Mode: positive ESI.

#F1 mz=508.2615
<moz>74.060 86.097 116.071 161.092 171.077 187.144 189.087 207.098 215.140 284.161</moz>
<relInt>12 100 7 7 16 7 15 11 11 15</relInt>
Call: C20H38N5O10+; most likely C20H37N5O10 as [M+H]+. No structure assigned. It comes off at 25 s.
Assigned peaks: 284.161 C13H22N3O4+; 215.140 C10H19N2O3+; 207.098 C7H15N2O5+; 189.087 C7H13N2O4+; 187.144 C9H19N2O2+; 171.077 C7H11N2O3+; 161.092 C6H13N2O3+; 116.071 C5H10NO2+; 86.097 C5H12N+; 74.060 C3H8NO+

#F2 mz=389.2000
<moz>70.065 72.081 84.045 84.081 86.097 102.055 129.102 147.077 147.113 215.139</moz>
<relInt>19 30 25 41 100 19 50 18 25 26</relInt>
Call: Small ions: 147.113 C6H15N2O2+, 147.077 C5H11N2O3+, 102.055 C4H8NO2+, 86.097 C5H12N+, 84.081 C5H10N+, 84.045 C4H6NO+, 72.081 C4H10N+, 70.065 C4H8N+. Commonly read as 86.097 (leucine or isoleucine immonium), 84.081 (lysine or pipecolate immonium), 84.045 (glutamate or glutamine fragment), though other structures fit. No formula scored well. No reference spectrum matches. It comes off at 26 s.

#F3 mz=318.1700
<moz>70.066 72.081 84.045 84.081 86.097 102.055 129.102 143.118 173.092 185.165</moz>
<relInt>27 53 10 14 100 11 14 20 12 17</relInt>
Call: Small ions: 143.118 C7H15N2O+, 102.055 C4H8NO2+, 86.097 C5H12N+, 84.081 C5H10N+, 84.045 C4H6NO+, 72.081 C4H10N+, 70.066 C4H8N+. Commonly read as 86.097 (leucine or isoleucine immonium), 70.066 (proline immonium), though other structures fit. No formula scored well. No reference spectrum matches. It comes off at 26 s.

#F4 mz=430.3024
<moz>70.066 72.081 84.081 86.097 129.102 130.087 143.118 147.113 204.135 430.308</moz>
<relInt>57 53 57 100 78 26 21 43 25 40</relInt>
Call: [M+H]+ of C20H39N5O5; a weak lead is CCC(C)C(N)C(=O)NC(C(=O)NC(C)C(=O)NC(CCCCN)C(=O)O)C(C)C or something close to it. Likely class: Polypeptides. It comes off at 26 s.
Assigned peaks: 430.308 C20H40N5O5+ (precursor); 204.135 C8H18N3O3+; 147.113 C6H15N2O2+; 143.118 C7H15N2O+; 130.087 C6H12NO2+; 86.097 C5H12N+; 84.081 C5H10N+; 72.081 C4H10N+; 70.066 C4H8N+

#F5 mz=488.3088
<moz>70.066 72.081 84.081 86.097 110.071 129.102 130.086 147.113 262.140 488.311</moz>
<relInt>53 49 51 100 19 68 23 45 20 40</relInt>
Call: C22H42N5O7+; most likely C22H41N5O7 as [M+H]+. No structure assigned. Likely class: Polypeptides. It comes off at 28 s.
Ranked candidates for C22H41N5O7 [M+H]+: CC(C)CC(NC(=O)C(N)CCC(=O)O)C(=O)NC(C(=O)NC(CCCCN)C(=O)O)C(C)C (in silico): 0.05; CCC(C)C(NC(=O)C(N)CCC(=O)O)C(=O)NC(C(=O)NC(CCCCN)C(=O)O)C(C)C (in silico): 0.03; CC(C)CC(N)C(=O)NC(CCC(=O)O)C(=O)NC(C(=O)NC(CCCCN)C(=O)O)C(C)C (in silico): 0.03; not listed: 0.89
Assigned peaks: 488.311 C22H42N5O7+ (precursor); 262.140 C10H20N3O5+; 147.113 C6H15N2O2+; 130.086 C6H12NO2+; 110.071 C5H8N3+; 86.097 C5H12N+; 84.081 C5H10N+; 72.081 C4H10N+; 70.066 C4H8N+

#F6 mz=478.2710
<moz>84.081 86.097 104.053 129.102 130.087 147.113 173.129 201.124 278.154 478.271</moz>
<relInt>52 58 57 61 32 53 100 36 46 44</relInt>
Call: C20H40N5O6S+; most likely C20H39N5O6S as [M+H]+. No structure assigned. Likely class: Polypeptides. It comes off at 28 s.
Ranked candidates for C20H39N5O6S [M+H]+: CCC(C)C(NC(=O)C(N)CO)C(=O)NC(CCSC)C(=O)NC(CCCCN)C(=O)O (in silico): 0.06; CSCCC(NC(=O)C(CC(C)C)NC(=O)C(N)CO)C(=O)NC(CCCCN)C(=O)O (in silico): 0.04; not listed: 0.90
Assigned peaks: 478.271 C20H40N5O6S+ (precursor); 278.154 C11H24N3O3S+; 201.124 C9H17N2O3+; 173.129 C8H17N2O2+; 147.113 C6H15N2O2+; 130.087 C6H12NO2+; 104.053 C4H10NS+; 86.097 C5H12N+; 84.081 C5H10N+

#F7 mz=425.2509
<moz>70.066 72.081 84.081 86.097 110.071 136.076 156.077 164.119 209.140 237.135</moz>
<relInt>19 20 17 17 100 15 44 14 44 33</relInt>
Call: C19H33N6O5+; most likely C19H32N6O5 as [M+H]+. No structure assigned. It comes off at 28 s.
Assigned peaks: 237.135 C11H17N4O2+; 209.140 C10H17N4O+; 164.119 C9H14N3+; 156.077 C6H10N3O2+; 136.076 C8H10NO+; 110.071 C5H8N3+; 86.097 C5H12N+; 84.081 C5H10N+; 72.081 C4H10N+; 70.066 C4H8N+

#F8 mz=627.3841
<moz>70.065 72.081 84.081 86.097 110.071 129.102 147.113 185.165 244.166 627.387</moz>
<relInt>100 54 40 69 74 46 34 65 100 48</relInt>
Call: C28H51N8O8+; most likely C28H50N8O8 as [M+H]+. No structure assigned. It comes off at 29 s.
Assigned peaks: 627.387 C28H51N8O8+ (precursor); 244.166 C11H22N3O3+; 185.165 C10H21N2O+; 147.113 C6H15N2O2+; 110.071 C5H8N3+; 86.097 C5H12N+; 84.081 C5H10N+; 72.081 C4H10N+; 70.065 C4H8N+

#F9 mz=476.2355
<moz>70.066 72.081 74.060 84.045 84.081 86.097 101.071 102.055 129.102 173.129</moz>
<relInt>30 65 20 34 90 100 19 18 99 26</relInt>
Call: Ion formula probably C19H34N5O9+. Likely class: Polypeptides. It comes off at 29 s.
Assigned peaks: 173.129 C8H17N2O2+; 102.055 C4H8NO2+; 101.071 C4H9N2O+; 86.097 C5H12N+; 84.081 C5H10N+; 84.045 C4H6NO+; 74.060 C3H8NO+; 72.081 C4H10N+; 70.066 C4H8N+

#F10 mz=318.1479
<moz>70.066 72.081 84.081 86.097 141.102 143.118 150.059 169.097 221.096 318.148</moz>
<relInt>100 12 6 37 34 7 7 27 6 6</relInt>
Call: [M+H]+ of C13H23N3O4S; a weak lead is Pro-Ala-Met, CSCCC(NC(=O)C(C)NC(=O)C1CCCN1)C(=O)O or something close to it. Likely class: Carboxylic acids and derivatives. It comes off at 30 s.
Ranked candidates for C13H23N3O4S [M+H]+: Pro-Ala-Met, CSCCC(NC(=O)C(C)NC(=O)C1CCCN1)C(=O)O: 0.55; not listed: 0.45
Assigned peaks: 318.148 C13H24N3O4S+ (precursor); 221.096 C8H17N2O3S+ (loss of C5H7NO); 169.097 C8H13N2O2+; 150.059 C5H12NO2S+; 143.118 C7H15N2O+; 141.102 C7H13N2O+; 86.097 C5H12N+; 84.081 C5H10N+; 72.081 C4H10N+; 70.066 C4H8N+

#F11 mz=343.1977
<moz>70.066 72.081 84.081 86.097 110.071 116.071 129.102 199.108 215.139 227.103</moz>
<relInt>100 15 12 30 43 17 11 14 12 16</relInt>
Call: [M+H]+ of C15H26N4O5; a weak lead is Leu-Asn-Pro, CC(C)CC(N)C(=O)NC(CC(N)=O)C(=O)N1CCCC1C(=O)O or something close to it. It comes off at 31 s.
Ranked candidates for C15H26N4O5 [M+H]+: Leu-Asn-Pro, CC(C)CC(N)C(=O)NC(CC(N)=O)C(=O)N1CCCC1C(=O)O: 0.38; Ile-Asn-Pro, CCC(C)C(N)C(=O)NC(CC(N)=O)C(=O)N1CCCC1C(=O)O: 0.07; not listed: 0.55
Assigned peaks: 227.103 C10H15N2O4+; 215.139 C10H19N2O3+; 199.108 C9H15N2O3+; 116.071 C5H10NO2+; 110.071 C5H8N3+; 86.097 C5H12N+; 84.081 C5H10N+; 72.081 C4H10N+; 70.066 C4H8N+

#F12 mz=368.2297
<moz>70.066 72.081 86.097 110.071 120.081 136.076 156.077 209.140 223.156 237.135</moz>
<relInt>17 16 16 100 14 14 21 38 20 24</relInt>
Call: C17H30N5O4+; most likely C17H29N5O4 as [M+H]+. No structure assigned. It comes off at 31 s.
Ranked candidates for C17H29N5O4 [M+H]+: CC(C)CC(NC(=O)C(NC(=O)C(N)Cc1cnc[nH]1)C(C)C)C(=O)O: 0.12; CCC(C)C(NC(=O)C(NC(=O)C(N)Cc1cnc[nH]1)C(C)C)C(=O)O: 0.09; not listed: 0.79
Assigned peaks: 237.135 C11H17N4O2+; 223.156 C11H19N4O+; 209.140 C10H17N4O+; 156.077 C6H10N3O2+; 136.076 C8H10NO+; 120.081 C8H10N+; 110.071 C5H8N3+; 86.097 C5H12N+; 72.081 C4H10N+; 70.066 C4H8N+

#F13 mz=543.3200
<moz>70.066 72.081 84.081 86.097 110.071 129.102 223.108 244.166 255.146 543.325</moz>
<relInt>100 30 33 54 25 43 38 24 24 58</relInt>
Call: Small ions: 110.071 C5H8N3+, 86.097 C5H12N+, 84.081 C5H10N+, 72.081 C4H10N+, 70.066 C4H8N+. Commonly read as 110.071 (histidine immonium), 86.097 (leucine or isoleucine immonium), 84.081 (lysine or pipecolate immonium), though other structures fit. No formula scored well. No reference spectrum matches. It comes off at 32 s.

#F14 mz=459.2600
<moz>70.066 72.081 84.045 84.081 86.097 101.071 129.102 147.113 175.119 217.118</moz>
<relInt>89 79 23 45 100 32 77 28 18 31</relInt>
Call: Ion formula probably C24H35N4O5+. The call may need more than this one scan. It comes off at 32 s.
Ranked candidates for C24H34N4O5 [M+H]+: CC(C)C(N)C(=O)N1CCCC1C(=O)N1CCCC1C(=O)NC(Cc1ccccc1)C(=O)O (in silico): 0.14; not listed: 0.86
Assigned peaks: 217.118 C9H17N2O4+; 175.119 C6H15N4O2+; 147.113 C6H15N2O2+; 101.071 C4H9N2O+; 86.097 C5H12N+; 84.081 C5H10N+; 84.045 C4H6NO+; 72.081 C4H10N+; 70.066 C4H8N+

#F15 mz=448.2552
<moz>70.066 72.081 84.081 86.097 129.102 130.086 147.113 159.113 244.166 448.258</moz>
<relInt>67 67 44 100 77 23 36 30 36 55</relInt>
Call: Ion formula probably C22H34N5O5+. Another ion of the same compound would help confirm this. It comes off at 32 s.
Assigned peaks: 448.258 C22H34N5O5+ (precursor); 244.166 C11H22N3O3+; 159.113 C7H15N2O2+; 147.113 C6H15N2O2+; 130.086 C6H12NO2+; 86.097 C5H12N+; 84.081 C5H10N+; 72.081 C4H10N+; 70.066 C4H8N+

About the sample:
Organism: Mus musculus
Acquired on: Q Exactive
Preparation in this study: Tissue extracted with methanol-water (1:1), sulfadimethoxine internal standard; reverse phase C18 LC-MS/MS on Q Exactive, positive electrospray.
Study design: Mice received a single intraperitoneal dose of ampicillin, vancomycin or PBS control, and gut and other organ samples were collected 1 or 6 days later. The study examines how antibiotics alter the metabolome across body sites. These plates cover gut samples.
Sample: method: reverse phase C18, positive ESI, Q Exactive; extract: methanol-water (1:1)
Data set: ABX 3D Mouse Plates 1-16
